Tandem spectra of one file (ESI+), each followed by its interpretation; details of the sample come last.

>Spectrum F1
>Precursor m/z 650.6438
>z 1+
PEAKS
95.086 [9999] [C7H11+]
97.101 [4873] [C7H13+]
109.101 [7868] [C8H13+]
112.985 [2839]
123.116 [7181] [C9H15+]
131.884 [2580]
133.101 [3512] [C10H13+]
137.132 [6620] [C10H17+]
147.117 [4801] [C11H15+]
191.177 [3194]
424.050 [2844]
550.488 [3690]
593.488 [2888]
Best ion formula, uncertain: C42H84NO3+. tR 3941 s.

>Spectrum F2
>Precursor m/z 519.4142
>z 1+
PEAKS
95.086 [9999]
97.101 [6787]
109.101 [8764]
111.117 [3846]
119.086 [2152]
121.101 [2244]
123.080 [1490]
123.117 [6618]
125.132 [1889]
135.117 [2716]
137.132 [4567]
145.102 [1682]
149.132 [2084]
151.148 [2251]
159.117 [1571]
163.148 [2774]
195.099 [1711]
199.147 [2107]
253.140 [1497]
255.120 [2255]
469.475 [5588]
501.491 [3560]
Low-mass fragments fit 163.148 C12H19+, 159.117 C12H15+, 151.148 C11H19+, 149.132 C11H17+, 145.102 C11H13+, 137.132 C10H17+, 135.117 C10H15+, 125.132 C9H17+, 123.117 C9H15+, 121.101 C9H13+, 119.086 C9H11+, 111.117 C8H15+, 109.101 C8H13+, 97.101 C7H13+, 95.086 C7H11+. Ranked ion formulas (unconfirmed): C31H55N2O4+ 0.40. tR 3943 s.

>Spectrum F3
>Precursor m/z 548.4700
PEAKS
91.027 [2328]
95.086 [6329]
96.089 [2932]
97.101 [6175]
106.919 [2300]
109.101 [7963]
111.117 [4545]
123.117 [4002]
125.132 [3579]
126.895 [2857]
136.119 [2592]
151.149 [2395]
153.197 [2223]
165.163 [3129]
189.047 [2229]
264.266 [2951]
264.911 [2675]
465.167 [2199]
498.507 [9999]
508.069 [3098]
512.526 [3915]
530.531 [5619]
Low-mass fragments fit 165.163 C12H21+, 151.149 C11H19+, 125.132 C9H17+, 123.117 C9H15+, 111.117 C8H15+, 109.101 C8H13+, 97.101 C7H13+, 95.086 C7H11+. tR 3951 s.

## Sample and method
Source: Mus musculus; MERS coronavirus
Mass spectrometer: LTQ Orbitrap Velos
Preparation in this study: MPLEx chloroform/methanol extraction of lung homogenate; lipid (organic) phase analysed by LC-MS/MS on an LTQ Orbitrap Velos, positive mode, HSS T3 column.
Material: lung
Dose: 5x10^4 pfu
Treatment: icMERS-CoV MA1 infection, 5x10^4 pfu
Method: lipidomics LC-MS/MS positive mode, LTQ Orbitrap Velos, HSS T3
Time: day 7
Strain: C57BL/6J-hDPP4
Data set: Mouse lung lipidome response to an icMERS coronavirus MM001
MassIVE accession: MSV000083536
